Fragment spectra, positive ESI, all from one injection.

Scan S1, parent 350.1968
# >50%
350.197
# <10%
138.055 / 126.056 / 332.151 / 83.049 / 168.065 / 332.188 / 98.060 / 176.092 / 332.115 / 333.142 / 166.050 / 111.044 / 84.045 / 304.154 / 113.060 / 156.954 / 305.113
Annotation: Tentative composition C19H28NO5+. A better scan would help confirm this. Estimated probability 0.76. It comes off at 0.8 min.
Assigned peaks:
83.049 = C5H7O+
84.045 = C4H6NO+
98.060 = C5H8NO+
111.044 = C6H7O2+
113.060 = C6H9O2+
126.056 = C6H8NO2+
138.055 = C7H8NO2+
166.050 = C8H8NO3+
168.065 = C8H10NO3+
176.092 = C7H14NO4+
304.154 = C17H22NO4+
350.197 = C19H28NO5+ precursor

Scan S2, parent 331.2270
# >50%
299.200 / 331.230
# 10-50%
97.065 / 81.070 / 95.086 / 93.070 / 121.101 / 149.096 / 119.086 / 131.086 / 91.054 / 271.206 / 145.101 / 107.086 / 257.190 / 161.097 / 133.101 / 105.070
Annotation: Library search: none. Formula: undetermined. Precursor loses CH4O to 299.200, C2H4O2 to 271.206. Small ions: 149.096 C10H13O+, 145.101 C11H13+, 131.086 C10H11+, 121.101 C9H13+, 119.086 C9H11+, 107.086 C8H11+, 105.070 C8H9+, 97.065 C6H9O+, 95.086 C7H11+, 93.070 C7H9+, 91.054 C7H7+, 81.070 C6H9+. Often a marker: 91.054 (benzyl or tropylium); isomers are possible. It comes off at 10.6 min.

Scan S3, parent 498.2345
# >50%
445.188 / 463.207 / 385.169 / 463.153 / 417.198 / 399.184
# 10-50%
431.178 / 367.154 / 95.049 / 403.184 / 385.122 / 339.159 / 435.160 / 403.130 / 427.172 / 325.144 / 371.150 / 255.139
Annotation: Ion formula C24H36NO10+; adduct and structure open. It comes off at 6.0 min.

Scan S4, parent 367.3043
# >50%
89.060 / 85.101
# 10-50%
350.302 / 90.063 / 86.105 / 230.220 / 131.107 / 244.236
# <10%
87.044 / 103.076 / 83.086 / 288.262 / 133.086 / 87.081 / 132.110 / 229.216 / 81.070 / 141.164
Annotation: Tentative composition C22H40NO3+. The selected precursor is its M+1 isotope peak. Estimated probability 0.54. It comes off at 10.5 min.

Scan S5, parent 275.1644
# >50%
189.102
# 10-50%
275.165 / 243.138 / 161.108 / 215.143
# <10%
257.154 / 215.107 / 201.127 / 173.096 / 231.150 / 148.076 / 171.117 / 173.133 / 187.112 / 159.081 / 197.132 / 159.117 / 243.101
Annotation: Tentative composition C17H23O3+. Much of the strong signal is not assigned to this ion. It comes off at 9.3 min.

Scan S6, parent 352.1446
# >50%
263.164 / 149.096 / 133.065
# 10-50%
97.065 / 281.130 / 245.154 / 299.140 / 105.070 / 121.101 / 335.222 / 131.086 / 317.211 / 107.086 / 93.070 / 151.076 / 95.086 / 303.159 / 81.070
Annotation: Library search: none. Formula: undetermined. Small ions: 151.076 C9H11O2+, 149.096 C10H13O+, 131.086 C10H11+, 121.101 C9H13+, 107.086 C8H11+, 105.070 C8H9+, 97.065 C6H9O+, 95.086 C7H11+, 93.070 C7H9+, 81.070 C6H9+. It comes off at 10.0 min.

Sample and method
Source given for the study: Ocean Environmental Samples
MS platform: Q Exactive
Method: Q Exactive
Project: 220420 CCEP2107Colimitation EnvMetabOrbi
